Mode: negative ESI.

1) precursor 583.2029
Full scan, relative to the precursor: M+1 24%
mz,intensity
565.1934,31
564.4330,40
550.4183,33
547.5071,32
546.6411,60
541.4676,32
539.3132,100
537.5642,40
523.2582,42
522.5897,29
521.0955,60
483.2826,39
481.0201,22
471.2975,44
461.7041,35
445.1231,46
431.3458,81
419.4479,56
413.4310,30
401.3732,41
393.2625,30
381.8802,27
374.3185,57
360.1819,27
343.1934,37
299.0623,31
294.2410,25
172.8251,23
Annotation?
Best ion formula, uncertain: C27H35O14-. Some main peaks are unassigned, so the spectrum may be mixed. Eluted at 2407 s. Collision energy 35.

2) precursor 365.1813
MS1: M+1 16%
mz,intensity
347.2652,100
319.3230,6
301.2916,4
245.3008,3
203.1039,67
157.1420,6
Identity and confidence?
Ion formula C16H29O9-; adduct and structure open. A better scan would help confirm this. Some main peaks are unassigned, so the spectrum may be mixed. Eluted at 2395 s. Collision energy 35.

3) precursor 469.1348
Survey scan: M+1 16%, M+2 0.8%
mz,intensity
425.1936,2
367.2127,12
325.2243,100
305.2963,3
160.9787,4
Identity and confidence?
Ion formula C21H25O12-; adduct and structure open. A better scan would help confirm this. Some main peaks are unassigned, so the spectrum may be mixed. Eluted at 2581 s. Collision energy 35.

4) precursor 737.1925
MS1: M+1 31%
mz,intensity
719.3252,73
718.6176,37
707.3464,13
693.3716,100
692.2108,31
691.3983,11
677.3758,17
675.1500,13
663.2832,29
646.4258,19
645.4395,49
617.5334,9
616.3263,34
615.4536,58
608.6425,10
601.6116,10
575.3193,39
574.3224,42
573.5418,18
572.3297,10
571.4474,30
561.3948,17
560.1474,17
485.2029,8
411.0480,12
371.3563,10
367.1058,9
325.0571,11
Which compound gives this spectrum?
Best ion formula, uncertain: C33H37O19-. Some main peaks are unassigned, so the spectrum may be mixed. Eluted at 2527 s. Collision energy 35.

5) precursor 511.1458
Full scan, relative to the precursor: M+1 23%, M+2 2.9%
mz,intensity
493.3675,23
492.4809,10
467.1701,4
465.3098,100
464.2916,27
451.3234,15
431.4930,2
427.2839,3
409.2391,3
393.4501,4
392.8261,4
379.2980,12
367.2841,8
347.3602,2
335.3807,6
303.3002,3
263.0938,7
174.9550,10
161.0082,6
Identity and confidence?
Best ion formula, uncertain: C23H27O13-. Some main peaks are unassigned, so the spectrum may be mixed. Eluted at 2472 s. Collision energy 35.

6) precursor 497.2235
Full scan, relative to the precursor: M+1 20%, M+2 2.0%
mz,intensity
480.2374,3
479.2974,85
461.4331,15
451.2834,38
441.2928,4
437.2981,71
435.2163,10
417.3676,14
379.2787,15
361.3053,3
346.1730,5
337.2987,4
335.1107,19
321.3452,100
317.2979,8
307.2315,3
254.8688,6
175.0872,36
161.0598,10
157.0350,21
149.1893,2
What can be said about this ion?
Best ion formula, uncertain: C21H37O13-. A better scan would help confirm this. Some main peaks are unassigned, so the spectrum may be mixed. Eluted at 2391 s. Collision energy 35.

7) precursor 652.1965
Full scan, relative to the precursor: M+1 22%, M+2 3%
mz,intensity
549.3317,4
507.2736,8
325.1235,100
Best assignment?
Best ion formula, uncertain: C30H35O16-. The selected precursor is its M+1 isotope peak. Eluted at 2506 s. Collision energy 35.

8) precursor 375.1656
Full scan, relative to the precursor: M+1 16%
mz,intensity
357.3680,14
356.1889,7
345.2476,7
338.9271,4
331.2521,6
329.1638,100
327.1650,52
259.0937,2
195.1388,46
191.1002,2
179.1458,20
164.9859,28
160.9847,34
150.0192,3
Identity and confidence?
Best ion formula, uncertain: C17H27O9-. Eluted at 2276 s. Collision energy 35.

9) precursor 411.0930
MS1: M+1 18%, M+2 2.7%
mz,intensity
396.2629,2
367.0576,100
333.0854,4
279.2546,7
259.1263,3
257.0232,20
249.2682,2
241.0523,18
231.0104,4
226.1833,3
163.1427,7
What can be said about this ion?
Formula candidates: C20H16FN4O3S- 0.85. If right, neutral C20H17FN4O3S, [M-H]-. Eluted at 2445 s. Collision energy 35.

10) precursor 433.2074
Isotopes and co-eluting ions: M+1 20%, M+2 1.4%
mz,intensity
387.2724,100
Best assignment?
Best ion formula, uncertain: C20H33O10-. A better scan would help confirm this. Some main peaks are unassigned, so the spectrum may be mixed. Eluted at 2365 s. Collision energy 35.

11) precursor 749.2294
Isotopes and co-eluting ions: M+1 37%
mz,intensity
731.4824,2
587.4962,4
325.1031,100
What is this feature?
Formula candidates: C35H41O18- 0.89. If right, neutral C35H42O18, [M-H]-. Eluted at 2501 s. Collision energy 35.

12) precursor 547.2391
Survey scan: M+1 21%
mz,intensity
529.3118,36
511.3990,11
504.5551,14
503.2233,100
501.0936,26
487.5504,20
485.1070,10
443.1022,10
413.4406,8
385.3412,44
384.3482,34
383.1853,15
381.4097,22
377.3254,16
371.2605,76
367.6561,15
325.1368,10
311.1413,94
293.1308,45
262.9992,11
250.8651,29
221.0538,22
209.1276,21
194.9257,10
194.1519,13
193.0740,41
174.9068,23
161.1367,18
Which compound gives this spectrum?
Best ion formula, uncertain: C25H39O13-. A better scan would help confirm this. Some main peaks are unassigned, so the spectrum may be mixed. Eluted at 2615 s. Collision energy 35.

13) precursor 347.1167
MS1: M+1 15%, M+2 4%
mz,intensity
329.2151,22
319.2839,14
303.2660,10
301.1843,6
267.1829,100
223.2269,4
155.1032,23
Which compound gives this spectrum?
Ion formula C15H23O7S-; adduct and structure open. A better scan would help confirm this. Some main peaks are unassigned, so the spectrum may be mixed. Eluted at 2616 s. Collision energy 35.

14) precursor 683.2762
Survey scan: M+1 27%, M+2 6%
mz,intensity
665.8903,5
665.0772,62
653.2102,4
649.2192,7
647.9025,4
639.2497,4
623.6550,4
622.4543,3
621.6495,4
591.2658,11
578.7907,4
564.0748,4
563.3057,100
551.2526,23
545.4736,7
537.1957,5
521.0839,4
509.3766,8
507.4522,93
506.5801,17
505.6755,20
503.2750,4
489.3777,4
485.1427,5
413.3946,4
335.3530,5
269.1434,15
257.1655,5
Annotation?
Best ion formula, uncertain: C29H47O18-. Some main peaks are unassigned, so the spectrum may be mixed. Eluted at 2412 s. Collision energy 35.

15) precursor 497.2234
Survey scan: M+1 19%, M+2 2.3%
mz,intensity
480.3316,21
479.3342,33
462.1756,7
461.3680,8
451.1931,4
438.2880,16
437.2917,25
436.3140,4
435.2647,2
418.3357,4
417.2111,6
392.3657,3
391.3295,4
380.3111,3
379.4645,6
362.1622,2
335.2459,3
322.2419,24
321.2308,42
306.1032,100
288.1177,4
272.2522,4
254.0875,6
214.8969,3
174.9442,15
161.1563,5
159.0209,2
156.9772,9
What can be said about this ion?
Best ion formula, uncertain: C21H37O13-. A better scan would help confirm this. Some main peaks are unassigned, so the spectrum may be mixed. Eluted at 2350 s. Collision energy 35.

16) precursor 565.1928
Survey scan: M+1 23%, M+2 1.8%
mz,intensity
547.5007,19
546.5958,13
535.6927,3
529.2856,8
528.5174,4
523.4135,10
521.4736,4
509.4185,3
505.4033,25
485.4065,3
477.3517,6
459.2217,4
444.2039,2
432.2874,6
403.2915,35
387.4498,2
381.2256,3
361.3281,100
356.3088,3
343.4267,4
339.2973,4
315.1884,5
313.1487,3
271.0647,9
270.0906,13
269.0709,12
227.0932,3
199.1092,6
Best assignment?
Best ion formula, uncertain: C27H33O13-. A better scan would help confirm this. Some main peaks are unassigned, so the spectrum may be mixed. Eluted at 2624 s. Collision energy 35.

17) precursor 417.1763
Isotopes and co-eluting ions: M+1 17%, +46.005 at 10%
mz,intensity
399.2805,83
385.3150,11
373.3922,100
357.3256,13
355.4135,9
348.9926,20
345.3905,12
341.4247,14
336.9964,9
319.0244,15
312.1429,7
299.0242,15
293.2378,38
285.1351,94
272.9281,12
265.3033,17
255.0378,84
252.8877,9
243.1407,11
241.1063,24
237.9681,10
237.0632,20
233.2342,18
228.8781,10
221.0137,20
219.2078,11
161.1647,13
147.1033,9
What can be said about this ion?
Best ion formula, uncertain: C19H29O10-. Some main peaks are unassigned, so the spectrum may be mixed. Eluted at 2645 s. Collision energy 35.

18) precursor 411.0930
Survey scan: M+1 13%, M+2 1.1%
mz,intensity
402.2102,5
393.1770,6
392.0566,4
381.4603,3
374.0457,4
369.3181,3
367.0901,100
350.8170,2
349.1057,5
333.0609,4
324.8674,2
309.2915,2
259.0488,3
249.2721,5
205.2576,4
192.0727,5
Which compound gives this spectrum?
Formula candidates: C12H20N4O10P- 0.10. Eluted at 2525 s. Collision energy 35.

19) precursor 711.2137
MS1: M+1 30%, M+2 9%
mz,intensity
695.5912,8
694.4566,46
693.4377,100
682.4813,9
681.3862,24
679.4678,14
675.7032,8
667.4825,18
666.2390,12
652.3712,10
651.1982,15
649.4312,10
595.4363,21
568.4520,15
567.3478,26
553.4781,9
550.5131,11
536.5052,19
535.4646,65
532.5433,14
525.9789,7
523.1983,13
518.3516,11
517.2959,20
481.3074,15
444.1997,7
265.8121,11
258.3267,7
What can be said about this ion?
Best ion formula, uncertain: C32H39O18-. Some main peaks are unassigned, so the spectrum may be mixed. Eluted at 2618 s. Collision energy 35.

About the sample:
Listed for the study as a whole: Petroselinum crispum, blank sample
Mass spectrometer: LTQ-FT (Thermo Fisher Scientific)
Sample: treatment: cultivation shelf grown; cultivar: Paramount; organism: Petroselinum crispum; tissue: shoot
Study: LC-MS analysis of parsley
Repository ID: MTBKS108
